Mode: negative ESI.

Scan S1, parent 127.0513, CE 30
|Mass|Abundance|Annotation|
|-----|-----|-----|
|50.0755|31||
|55.0191|83|C3H3O-|
|57.0346|999|C3H5O-|
|67.0188|409|C4H3O-|
|68.9987|35||
|72.9932|68||
|73.0295|78|C3H5O2-|
|83.0143|97|C4H3O2-|
|85.0298|199|C4H5O2-|
|111.0081|34||
|113.0090|32||
Identity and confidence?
Ion C5H7N2O2-, likely [M-H]- of C5H8N2O2; structure open. Eluted at 278 s.

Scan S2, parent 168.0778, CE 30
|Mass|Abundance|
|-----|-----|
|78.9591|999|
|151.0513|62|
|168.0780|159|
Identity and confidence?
Composition C7H10N3O2-; not identified further. A better scan would help confirm this. Some main peaks are unassigned, so the spectrum may be mixed. The spectrum may be mixed. Eluted at 278 s.

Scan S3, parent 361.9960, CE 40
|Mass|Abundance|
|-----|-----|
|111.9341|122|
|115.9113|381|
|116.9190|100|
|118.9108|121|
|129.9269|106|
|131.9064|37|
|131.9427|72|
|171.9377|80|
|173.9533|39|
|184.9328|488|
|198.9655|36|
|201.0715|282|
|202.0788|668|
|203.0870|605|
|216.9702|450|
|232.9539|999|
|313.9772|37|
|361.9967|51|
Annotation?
Reads as inorganic or metal-containing ion. Eluted at 315 s.

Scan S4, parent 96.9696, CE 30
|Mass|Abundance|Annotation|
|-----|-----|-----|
|78.9591|999|O3P-|
|96.9696|758|precursor|
What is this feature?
Composition H2O4P-; not identified further. May be an in-source fragment. Eluted at 283 s.

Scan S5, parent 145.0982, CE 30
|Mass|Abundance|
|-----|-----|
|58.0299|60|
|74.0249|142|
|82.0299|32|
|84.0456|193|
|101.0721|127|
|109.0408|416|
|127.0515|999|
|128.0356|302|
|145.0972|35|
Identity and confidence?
Composition C6H13N2O2-; not identified further. The spectrum may be mixed. Eluted at 279 s.

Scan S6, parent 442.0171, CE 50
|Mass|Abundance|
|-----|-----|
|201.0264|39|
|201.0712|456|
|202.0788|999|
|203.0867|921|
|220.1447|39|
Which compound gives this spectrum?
Reads as copper adduct ion (CuC14H19O12-). Eluted at 293 s.

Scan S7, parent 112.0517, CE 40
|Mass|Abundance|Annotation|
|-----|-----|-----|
|69.2503|189||
|70.0299|999|C3H4NO-|
|86.0247|204||
|87.0093|194||
Best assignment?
Ion C4H6N3O-, likely [M-H]- of C4H7N3O; structure open. Eluted at 284 s.

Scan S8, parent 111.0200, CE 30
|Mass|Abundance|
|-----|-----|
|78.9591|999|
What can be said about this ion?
Composition C4H3N2O2-; not identified further. Some main peaks are unassigned, so the spectrum may be mixed. The spectrum may be mixed. Eluted at 317 s.

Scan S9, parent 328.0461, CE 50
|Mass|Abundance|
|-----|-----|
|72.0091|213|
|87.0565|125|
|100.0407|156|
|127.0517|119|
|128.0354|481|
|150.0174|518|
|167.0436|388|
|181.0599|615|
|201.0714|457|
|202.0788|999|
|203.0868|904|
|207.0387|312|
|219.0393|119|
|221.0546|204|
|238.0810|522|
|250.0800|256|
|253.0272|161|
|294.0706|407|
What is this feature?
Low-mass fragments fit 128.0354 C5H6NO3-, 127.0517 C5H7N2O2-, 100.0407 C4H6NO2-, 87.0565 C3H7N2O-, 72.0091 C2H2NO2-. No formula scored well. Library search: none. Eluted at 313 s.

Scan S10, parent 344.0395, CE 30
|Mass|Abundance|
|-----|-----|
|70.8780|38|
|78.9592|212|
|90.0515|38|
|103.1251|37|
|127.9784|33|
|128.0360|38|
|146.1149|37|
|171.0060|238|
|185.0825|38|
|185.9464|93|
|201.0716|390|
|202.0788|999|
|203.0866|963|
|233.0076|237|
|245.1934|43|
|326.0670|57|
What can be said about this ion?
Tentative formulas, best first: C17H11FNO4S- (50% of fragment height). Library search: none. The spectrum may be mixed. Eluted at 304 s.

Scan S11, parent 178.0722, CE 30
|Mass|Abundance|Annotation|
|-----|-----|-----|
|56.0505|192|C3H6N-|
|59.0138|270|C2H3O2-|
|71.0138|202|C3H3O2-|
|73.0294|121|C3H5O2-|
|84.0454|180|C4H6NO-|
|85.0294|200|C4H5O2-|
|87.0087|999|C3H3O3-|
|97.0293|84|C5H5O2-|
|99.0088|248|C4H3O3-|
|101.0245|106|C4H5O3-|
|117.0193|244|C4H5O4-|
|125.0245|174|C6H5O3-|
|130.0509|102|C5H8NO3-|
|141.0195|109||
|159.0298|78||
|160.0614|345|C6H10NO4-|
|161.0455|730|C6H9O5-|
|178.0720|756|precursor|
What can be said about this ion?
Ion C6H12NO5-, likely [M-H]- of C6H13NO5; structure open. Eluted at 285 s.

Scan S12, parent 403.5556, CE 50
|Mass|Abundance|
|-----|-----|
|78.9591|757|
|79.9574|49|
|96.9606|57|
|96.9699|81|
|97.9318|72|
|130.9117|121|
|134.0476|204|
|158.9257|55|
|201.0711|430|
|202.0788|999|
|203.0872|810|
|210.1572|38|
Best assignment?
Reads as multiply charged ion. Another ion of the same compound would help confirm this. Eluted at 314 s.

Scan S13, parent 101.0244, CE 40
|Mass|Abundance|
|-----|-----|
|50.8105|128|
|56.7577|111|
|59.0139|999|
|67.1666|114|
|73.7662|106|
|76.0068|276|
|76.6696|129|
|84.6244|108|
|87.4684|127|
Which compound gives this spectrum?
Ion formula probably C4H5O3-. May be an in-source fragment. Some main peaks are unassigned, so the spectrum may be mixed. Eluted at 305 s.

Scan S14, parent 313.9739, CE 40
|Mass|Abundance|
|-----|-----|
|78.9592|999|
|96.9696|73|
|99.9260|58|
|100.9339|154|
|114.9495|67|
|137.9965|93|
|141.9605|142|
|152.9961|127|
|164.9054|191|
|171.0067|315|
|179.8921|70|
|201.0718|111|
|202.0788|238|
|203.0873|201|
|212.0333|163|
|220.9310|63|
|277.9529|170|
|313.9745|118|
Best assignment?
Reads as inorganic or metal-containing ion. Eluted at 305 s.

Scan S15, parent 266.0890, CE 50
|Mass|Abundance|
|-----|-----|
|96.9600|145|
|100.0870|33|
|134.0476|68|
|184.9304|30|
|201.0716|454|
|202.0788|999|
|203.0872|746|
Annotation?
Ion formula probably C10H12N5O4-. Some main peaks are unassigned, so the spectrum may be mixed. The spectrum may be mixed. Eluted at 300 s.

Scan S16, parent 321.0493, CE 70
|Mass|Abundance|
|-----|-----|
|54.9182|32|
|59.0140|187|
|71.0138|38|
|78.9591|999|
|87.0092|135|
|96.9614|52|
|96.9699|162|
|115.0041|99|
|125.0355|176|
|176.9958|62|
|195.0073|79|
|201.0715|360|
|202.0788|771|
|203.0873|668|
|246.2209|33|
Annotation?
Ion formula probably C10H14N2O8P-. The call may need more than this one scan. Eluted at 287 s.

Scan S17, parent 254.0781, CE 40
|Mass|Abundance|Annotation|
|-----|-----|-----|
|74.0248|833|C2H4NO2-|
|82.0301|97|C4H4NO-|
|86.0615|183|C4H8NO-|
|99.0561|206|C4H7N2O-|
|109.0408|122|C5H5N2O-|
|111.0568|93|C5H7N2O-|
|123.0568|119|C6H7N2O-|
|127.0520|97|C5H7N2O2-|
|135.0570|127|C7H7N2O-|
|166.0991|131|C8H12N3O-|
|167.0830|216|C8H11N2O2-|
|179.0470|209|C8H7N2O3-|
|192.0785|80|C9H10N3O2-|
|201.0719|397||
|202.0788|999||
|203.0871|855||
|210.0891|378|C9H12N3O3-|
|254.0792|96|precursor|
Annotation?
Composition C10H12N3O5-; not identified further. Class: Carboxylic acids and derivatives. Another ion of the same compound would help confirm this. Eluted at 313 s.

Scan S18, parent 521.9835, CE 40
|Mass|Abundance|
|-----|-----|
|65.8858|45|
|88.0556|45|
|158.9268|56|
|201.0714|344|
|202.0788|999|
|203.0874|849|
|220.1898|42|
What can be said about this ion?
Composition C10H15N5O14P3-; not identified further. Eluted at 311 s.

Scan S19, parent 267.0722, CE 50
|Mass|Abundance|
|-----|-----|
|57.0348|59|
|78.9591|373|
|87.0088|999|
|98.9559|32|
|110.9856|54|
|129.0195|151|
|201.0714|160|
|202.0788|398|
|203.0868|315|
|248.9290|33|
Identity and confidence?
Precursor loses C6H12O6 to 87.0088. Low-mass fragments fit 129.0195 C5H5O4-, 87.0088 C3H3O3-, 57.0348 C3H5O-. No formula scored well. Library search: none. Eluted at 318 s.

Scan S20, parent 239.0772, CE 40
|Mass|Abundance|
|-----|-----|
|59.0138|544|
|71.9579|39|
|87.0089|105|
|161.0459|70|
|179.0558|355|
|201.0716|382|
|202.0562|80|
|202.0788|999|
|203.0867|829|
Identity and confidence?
Composition C8H15O8-; not identified further. A better scan would help confirm this. Some main peaks are unassigned, so the spectrum may be mixed. Eluted at 287 s.

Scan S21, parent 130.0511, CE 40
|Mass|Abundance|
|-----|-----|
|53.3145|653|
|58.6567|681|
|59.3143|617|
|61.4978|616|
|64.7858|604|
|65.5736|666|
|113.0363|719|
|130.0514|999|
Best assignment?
Composition C5H8NO3-; not identified further. A better scan would help confirm this. Eluted at 277 s.

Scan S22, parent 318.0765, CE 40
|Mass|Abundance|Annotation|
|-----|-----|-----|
|58.0298|64|C2H4NO-|
|74.0247|86|C2H4NO2-|
|99.0563|114|C4H7N2O-|
|128.0352|999|C5H6NO3-|
|143.0461|286|C5H7N2O3-|
|174.0229|175|C6H8NO3S-|
|177.0338|233|C5H9N2O3S-|
|201.0720|45||
|202.0788|115||
|203.0866|88||
|318.0763|288|precursor|
Best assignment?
Tentatively NC(CSCN1C(=O)CCC1C(=O)O)C(=O)NCC(=O)O or a related isomer (C11H17N3O6S, [M-H]-). Class: Carboxylic acids and derivatives. Eluted at 314 s.
Possible structures for C11H17N3O6S [M-H]- (probability): NC(CSCN1C(=O)CCC1C(=O)O)C(=O)NCC(=O)O 56% | none of these 44%

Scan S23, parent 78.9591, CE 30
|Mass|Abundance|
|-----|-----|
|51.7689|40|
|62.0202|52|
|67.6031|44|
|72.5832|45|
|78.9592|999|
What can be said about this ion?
Composition O3P-; not identified further. May be an in-source fragment. Eluted at 315 s.

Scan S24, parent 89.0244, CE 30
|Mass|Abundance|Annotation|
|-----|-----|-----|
|71.0140|32|C3H3O2-|
|87.0089|6||
|89.0244|999|precursor|
What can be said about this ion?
Ion C3H5O3-, likely [M-H]- of C3H6O3; structure open. A better scan would help confirm this. Eluted at 301 s.
Possible structures for C3H6O3 [M-H]- (probability): Lactic acid, CC(O)C(=O)O 30% | Glyceraldehyde, O=CC(O)CO 21% | none of these 49%

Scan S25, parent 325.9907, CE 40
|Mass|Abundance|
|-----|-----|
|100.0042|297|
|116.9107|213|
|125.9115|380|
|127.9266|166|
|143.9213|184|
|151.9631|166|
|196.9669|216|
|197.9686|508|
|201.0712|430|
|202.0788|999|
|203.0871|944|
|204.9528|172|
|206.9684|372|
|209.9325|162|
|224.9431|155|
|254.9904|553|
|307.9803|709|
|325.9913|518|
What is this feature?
Reads as inorganic or metal-containing ion. Eluted at 315 s.

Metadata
Acquired on: Thermo Orbitrap Exploris 120
Run type: pooled QC
Sample: chromatography: HILIC; Premier ZHILIC column (2.1 × 100 mm, 1.7 μm); material: Colon
Dataset: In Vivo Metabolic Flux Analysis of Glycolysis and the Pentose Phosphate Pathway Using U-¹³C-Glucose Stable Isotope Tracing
